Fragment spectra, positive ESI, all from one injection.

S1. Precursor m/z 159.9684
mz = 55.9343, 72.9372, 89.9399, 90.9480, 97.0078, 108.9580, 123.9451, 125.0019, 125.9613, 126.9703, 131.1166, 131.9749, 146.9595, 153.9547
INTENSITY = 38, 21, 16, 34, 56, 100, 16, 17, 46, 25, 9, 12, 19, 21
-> Reads as inorganic or metal-containing ion. Observed at 0.3 min.

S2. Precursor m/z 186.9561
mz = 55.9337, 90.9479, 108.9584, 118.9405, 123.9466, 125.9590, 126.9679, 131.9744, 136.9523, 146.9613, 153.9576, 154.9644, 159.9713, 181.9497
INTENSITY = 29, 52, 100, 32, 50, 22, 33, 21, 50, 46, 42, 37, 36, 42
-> Reads as inorganic or metal-containing ion. Observed at 0.3 min.

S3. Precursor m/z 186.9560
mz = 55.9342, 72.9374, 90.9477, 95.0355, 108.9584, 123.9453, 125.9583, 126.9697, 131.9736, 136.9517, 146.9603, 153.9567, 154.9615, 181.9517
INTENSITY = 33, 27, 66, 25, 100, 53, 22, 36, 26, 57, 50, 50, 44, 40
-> Reads as inorganic or metal-containing ion. Observed at 0.3 min.

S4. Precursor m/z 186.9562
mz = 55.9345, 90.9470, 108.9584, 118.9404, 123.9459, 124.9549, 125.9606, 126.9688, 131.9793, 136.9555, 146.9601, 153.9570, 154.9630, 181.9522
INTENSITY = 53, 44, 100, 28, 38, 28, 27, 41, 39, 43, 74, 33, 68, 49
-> Reads as inorganic or metal-containing ion. Observed at 0.4 min.

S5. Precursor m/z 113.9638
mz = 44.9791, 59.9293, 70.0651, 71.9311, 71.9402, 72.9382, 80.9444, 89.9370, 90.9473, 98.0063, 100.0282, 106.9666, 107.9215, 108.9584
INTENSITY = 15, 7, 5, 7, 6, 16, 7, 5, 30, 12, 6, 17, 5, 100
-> Reads as inorganic or metal-containing ion. Observed at 0.4 min.

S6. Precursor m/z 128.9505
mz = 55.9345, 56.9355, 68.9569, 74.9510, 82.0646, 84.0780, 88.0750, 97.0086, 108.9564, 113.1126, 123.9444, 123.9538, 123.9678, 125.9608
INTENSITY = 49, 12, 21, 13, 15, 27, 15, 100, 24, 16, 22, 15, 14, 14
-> Ion formula probably C2H3Cl2O2+. This scan alone may not settle the call. Some main peaks are unassigned, so the spectrum may be mixed. Observed at 0.4 min.

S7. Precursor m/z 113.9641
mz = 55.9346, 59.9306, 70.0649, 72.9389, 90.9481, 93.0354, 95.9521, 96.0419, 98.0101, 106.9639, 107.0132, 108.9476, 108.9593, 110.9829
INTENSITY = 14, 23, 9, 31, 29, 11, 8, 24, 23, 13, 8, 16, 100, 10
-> Reads as inorganic or metal-containing ion. Observed at 0.4 min.

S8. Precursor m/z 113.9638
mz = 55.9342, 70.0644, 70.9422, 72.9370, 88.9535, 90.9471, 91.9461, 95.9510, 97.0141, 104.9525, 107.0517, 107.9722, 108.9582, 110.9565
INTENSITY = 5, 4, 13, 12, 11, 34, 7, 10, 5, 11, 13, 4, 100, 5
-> Reads as inorganic or metal-containing ion. Observed at 0.5 min.

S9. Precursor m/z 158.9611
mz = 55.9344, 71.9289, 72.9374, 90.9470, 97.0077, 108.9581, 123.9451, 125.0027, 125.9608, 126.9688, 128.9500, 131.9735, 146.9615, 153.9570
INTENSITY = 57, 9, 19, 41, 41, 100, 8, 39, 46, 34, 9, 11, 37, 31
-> Reads as inorganic or metal-containing ion. Observed at 0.5 min.

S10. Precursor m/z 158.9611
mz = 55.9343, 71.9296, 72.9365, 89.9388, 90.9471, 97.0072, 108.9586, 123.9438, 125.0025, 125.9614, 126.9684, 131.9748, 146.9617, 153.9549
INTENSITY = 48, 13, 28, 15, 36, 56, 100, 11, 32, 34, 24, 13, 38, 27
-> Reads as inorganic or metal-containing ion. Observed at 0.5 min.

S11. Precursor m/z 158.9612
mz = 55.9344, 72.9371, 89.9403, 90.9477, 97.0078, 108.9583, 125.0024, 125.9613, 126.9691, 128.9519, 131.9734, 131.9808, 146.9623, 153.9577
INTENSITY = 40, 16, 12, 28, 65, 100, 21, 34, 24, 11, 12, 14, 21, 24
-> Reads as inorganic or metal-containing ion. Observed at 0.5 min.

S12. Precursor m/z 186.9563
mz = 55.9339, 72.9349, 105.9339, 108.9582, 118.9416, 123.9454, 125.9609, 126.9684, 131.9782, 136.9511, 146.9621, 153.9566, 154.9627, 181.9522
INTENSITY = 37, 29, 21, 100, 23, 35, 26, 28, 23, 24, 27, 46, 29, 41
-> Reads as inorganic or metal-containing ion. Observed at 0.6 min.

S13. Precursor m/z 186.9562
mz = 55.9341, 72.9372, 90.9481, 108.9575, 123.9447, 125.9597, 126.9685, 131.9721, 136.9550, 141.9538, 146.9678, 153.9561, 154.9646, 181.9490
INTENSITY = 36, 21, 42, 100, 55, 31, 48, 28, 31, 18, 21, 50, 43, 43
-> Reads as inorganic or metal-containing ion. Observed at 0.6 min.

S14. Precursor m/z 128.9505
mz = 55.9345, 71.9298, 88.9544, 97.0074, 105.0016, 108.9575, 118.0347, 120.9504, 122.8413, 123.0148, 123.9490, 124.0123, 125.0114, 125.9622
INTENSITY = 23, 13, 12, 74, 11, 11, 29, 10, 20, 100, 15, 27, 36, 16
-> Ion formula probably C2H3Cl2O2+. This scan alone may not settle the call. Some main peaks are unassigned, so the spectrum may be mixed. Observed at 0.6 min.

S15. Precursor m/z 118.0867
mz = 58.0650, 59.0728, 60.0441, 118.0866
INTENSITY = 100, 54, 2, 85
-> Losses from the precursor: C2H4O2 to 58.0650. Small ions: 58.0650 C3H8N+. Observed at 0.8 min.

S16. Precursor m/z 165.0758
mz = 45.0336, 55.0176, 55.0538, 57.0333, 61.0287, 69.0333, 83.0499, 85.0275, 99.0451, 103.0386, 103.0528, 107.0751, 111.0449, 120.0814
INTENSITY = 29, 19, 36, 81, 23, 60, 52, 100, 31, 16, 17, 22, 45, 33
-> Losses from the precursor: 3 H2O to 111.0449. Small ions: 103.0386 C4H7O3+, 61.0287 C2H5O2+, 57.0333 C3H5O+, 55.0538 C4H7+, 45.0336 C2H5O+. Observed at 0.8 min.

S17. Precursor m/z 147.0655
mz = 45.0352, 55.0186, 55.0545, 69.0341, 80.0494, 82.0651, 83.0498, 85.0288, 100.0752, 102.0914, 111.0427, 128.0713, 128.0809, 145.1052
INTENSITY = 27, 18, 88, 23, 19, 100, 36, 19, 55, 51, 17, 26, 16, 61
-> Losses from the precursor: CH2O2 + H2O to 83.0498. Small ions: 85.0288 C4H5O2+, 82.0651 C5H8N+, 80.0494 C5H6N+, 55.0545 C4H7+. Observed at 0.8 min.

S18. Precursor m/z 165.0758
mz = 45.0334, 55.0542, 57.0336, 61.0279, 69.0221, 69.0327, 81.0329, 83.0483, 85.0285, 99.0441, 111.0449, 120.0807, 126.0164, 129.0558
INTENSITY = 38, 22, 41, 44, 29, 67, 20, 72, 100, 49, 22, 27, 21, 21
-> Losses from the precursor: 2 H2O to 129.0558, 3 H2O to 111.0449. Small ions: 99.0441 C5H7O2+, 61.0279 C2H5O2+, 57.0336 C3H5O+, 55.0542 C4H7+, 45.0334 C2H5O+. Observed at 0.8 min.

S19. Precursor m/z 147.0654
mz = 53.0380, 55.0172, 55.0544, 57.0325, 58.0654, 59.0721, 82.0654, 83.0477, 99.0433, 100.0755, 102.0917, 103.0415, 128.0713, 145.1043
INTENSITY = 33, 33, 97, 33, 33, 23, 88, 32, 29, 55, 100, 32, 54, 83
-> Ion formula probably C6H11O4+. This scan alone may not settle the call. Some main peaks are unassigned, so the spectrum may be mixed. Observed at 0.8 min.

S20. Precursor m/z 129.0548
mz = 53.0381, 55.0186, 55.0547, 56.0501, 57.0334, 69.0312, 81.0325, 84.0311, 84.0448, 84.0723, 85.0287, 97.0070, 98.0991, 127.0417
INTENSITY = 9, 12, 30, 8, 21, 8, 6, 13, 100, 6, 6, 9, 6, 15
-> Ion formula probably C6H9O3+. Some main peaks are unassigned, so the spectrum may be mixed. Observed at 0.9 min.

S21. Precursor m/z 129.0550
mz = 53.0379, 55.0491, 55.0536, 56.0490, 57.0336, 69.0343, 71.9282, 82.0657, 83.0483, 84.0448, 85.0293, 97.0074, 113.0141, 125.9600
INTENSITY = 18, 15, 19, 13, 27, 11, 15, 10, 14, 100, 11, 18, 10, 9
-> Losses from the precursor: C2H4O2 to 69.0343. Small ions: 84.0448 C4H6NO+, 57.0336 C3H5O+. Often a marker: 84.0448 (glutamate or glutamine fragment); isomers are possible. Observed at 0.9 min.

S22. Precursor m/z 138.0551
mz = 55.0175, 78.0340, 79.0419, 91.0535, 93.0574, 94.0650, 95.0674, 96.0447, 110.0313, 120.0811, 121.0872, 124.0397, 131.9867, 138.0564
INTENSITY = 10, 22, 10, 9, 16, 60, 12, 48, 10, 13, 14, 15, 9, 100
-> Losses from the precursor: C2H2O to 96.0447, CO2 to 94.0650, C2H4O2 to 78.0340. Small ions: 96.0447 C5H6NO+, 94.0650 C6H8N+, 78.0340 C5H4N+, 55.0175 C3H3O+. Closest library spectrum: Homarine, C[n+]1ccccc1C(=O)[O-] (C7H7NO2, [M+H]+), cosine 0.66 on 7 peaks; too weak to name it. Observed at 0.9 min.

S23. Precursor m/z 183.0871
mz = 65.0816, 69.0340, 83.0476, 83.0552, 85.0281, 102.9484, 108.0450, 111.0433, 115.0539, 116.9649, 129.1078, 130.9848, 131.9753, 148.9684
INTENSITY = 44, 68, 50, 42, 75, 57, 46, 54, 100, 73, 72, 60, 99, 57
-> Small ions: 115.0539 C9H7+. Observed at 1.0 min.

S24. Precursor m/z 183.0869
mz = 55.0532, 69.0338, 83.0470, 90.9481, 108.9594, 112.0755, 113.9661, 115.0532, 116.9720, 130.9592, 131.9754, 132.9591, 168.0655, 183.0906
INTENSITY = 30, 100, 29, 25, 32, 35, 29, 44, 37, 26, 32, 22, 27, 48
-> Small ions: 112.0755 C6H10NO+. Observed at 1.0 min.

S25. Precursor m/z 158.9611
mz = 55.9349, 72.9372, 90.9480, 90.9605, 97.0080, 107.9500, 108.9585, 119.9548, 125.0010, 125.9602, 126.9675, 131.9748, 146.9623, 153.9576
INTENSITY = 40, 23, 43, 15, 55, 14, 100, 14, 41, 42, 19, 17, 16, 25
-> Reads as inorganic or metal-containing ion. Observed at 1.0 min.

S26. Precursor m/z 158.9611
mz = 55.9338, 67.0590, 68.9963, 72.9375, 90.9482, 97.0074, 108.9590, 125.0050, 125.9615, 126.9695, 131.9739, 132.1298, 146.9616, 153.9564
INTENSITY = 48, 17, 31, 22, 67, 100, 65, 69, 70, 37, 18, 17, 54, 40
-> Reads as inorganic or metal-containing ion. Observed at 1.0 min.

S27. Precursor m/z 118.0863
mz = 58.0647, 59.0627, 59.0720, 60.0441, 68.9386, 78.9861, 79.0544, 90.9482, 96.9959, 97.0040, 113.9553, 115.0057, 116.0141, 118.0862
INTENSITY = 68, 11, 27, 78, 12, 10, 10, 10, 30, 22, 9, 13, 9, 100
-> Ion formula probably C5H12NO2+. Observed at 1.0 min.
Assigned peaks: 58.0647 C3H8N+ (loss of C2H4O2) | 60.0441 C2H6NO+ (loss of C3H6O) | 118.0862 precursor

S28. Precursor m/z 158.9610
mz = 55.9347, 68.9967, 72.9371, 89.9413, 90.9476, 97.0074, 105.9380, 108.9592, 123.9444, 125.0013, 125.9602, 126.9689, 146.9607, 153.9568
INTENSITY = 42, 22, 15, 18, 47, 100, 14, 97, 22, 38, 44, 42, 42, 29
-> Reads as inorganic or metal-containing ion. Observed at 1.0 min.

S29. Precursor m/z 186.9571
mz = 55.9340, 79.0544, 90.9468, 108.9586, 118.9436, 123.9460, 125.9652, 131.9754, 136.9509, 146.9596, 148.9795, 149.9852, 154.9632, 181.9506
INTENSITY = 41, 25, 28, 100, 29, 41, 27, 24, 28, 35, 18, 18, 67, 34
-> Reads as inorganic or metal-containing ion. Observed at 1.1 min.

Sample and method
Source: Dictyotales
Instrument: UHPLC-ESI-MS qTof
Preparation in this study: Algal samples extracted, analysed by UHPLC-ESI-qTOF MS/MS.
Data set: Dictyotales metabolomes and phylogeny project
